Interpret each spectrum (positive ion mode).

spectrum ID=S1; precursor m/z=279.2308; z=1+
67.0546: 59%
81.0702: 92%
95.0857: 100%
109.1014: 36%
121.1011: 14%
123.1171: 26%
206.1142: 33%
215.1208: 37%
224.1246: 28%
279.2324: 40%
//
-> Ion formula probably C18H31O2+. (p = 0.80). Observed at 5.2 min.
Peak assignments: m/z 67.0546 C5H7+; m/z 81.0702 C6H9+; m/z 95.0857 C7H11+; m/z 109.1014 C8H13+; m/z 121.1011 C9H13+; m/z 123.1171 C9H15+; m/z 279.2324 C18H31O2+ (precursor)

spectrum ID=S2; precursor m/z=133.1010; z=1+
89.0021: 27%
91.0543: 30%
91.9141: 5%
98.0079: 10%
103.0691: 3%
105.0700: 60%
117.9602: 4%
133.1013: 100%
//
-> C10H13+; most likely C10H14O as [M+H-H2O]+. No structure assigned. A better scan would help confirm this. (p = 0.89). Observed at 5.8 min.
Chance of each structure for C10H14O [M+H-H2O]+: 4-tert-Butylphenol, CC(C)(C)c1ccc(O)cc1, p=12%; p-Cymen-8-ol, Cc1ccc(C(C)(C)O)cc1, p=4%; Cuminyl alcohol, CC(C)c1ccc(CO)cc1, p=3%; none of these, p=81%
Peak assignments: m/z 91.0543 C7H7+; m/z 105.0700 C8H9+; m/z 133.1013 C10H13+ (precursor)

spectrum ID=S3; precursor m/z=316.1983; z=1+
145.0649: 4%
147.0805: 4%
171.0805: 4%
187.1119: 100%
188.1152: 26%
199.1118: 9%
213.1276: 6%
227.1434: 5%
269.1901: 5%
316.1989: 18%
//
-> [M+H]+ of C20H26O3; a weak lead is CC(C)c1ccc2c(c1)C(=O)CC1C(C)(C(=O)O)CCCC21C or something close to it. What was isolated is the M+1 isotope of that ion. (p = 0.63). Observed at 6.0 min.

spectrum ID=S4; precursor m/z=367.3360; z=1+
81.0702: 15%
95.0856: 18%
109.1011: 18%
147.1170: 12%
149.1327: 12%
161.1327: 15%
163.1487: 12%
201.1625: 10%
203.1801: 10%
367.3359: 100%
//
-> Ion formula probably C27H43+. (p = 0.70). Observed at 6.1 min.
Peak assignments: m/z 81.0702 C6H9+; m/z 95.0856 C7H11+; m/z 109.1011 C8H13+; m/z 147.1170 C11H15+; m/z 149.1327 C11H17+; m/z 161.1327 C12H17+; m/z 163.1487 C12H19+; m/z 203.1801 C15H23+; m/z 367.3359 C27H43+ (precursor)

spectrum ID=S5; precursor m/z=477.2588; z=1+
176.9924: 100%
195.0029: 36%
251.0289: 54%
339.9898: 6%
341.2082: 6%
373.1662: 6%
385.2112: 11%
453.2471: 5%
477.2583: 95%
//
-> Tentatively the lipid LPG O-15:1 (C21H43O8P, [M+Na]+). (p = 0.59). Observed at 6.2 min.
Peak assignments: m/z 176.9924 C3H7NaO5P+; m/z 195.0029 C3H9NaO6P+; m/z 251.0289 C6H13NaO7P+; m/z 385.2112 C18H35NaO5P+; m/z 477.2583 C21H43NaO8P+ (precursor)

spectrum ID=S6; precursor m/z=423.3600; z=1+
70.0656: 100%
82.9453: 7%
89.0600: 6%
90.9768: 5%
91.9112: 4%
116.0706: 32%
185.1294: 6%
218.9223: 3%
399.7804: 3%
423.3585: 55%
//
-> Ion formula probably C25H47N2O3+. Likely class: Carboxylic acids and derivatives. (p = 0.65). Observed at 7.1 min.
Peak assignments: m/z 70.0656 C4H8N+; m/z 116.0706 C5H10NO2+; m/z 185.1294 C9H17N2O2+; m/z 423.3585 C25H47N2O3+ (precursor)

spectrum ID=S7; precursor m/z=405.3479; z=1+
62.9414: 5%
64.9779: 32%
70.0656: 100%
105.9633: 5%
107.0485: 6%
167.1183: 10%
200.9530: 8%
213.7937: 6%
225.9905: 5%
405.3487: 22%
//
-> Low-mass fragments fit 167.1183 C9H15N2O+, 70.0656 C4H8N+. Commonly read as 70.0656 (proline immonium), though other structures fit. No confident formula. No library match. Observed at 7.8 min.

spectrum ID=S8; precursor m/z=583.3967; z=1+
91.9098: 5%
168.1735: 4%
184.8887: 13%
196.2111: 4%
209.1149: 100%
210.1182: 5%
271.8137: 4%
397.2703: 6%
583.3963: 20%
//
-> Ion formula probably C34H56NaO6+. A better scan would help confirm this. (p = 0.70). Observed at 8.1 min.
Peak assignments: m/z 209.1149 C10H18NaO3+; m/z 397.2703 C24H38NaO3+; m/z 583.3963 C34H56NaO6+ (precursor)

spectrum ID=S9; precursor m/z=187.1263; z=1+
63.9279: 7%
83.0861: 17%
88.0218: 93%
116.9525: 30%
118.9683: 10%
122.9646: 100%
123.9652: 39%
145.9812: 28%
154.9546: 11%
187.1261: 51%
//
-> Ion formula probably C9H19N2S+. A better scan would help confirm this. Observed at 9.0 min.

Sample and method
Organism: Rattus norvegicus
Instrument: Q Exactive
Preparation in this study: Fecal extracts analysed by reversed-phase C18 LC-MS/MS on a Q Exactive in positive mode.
Material: feces
Setting: chronic disruption of rhythms
Treatment: control diet
Data set: ONR Primary - Rat - fecal
Keywords: ONR, Stool, metabolomics, sleep, GNPS
MassIVE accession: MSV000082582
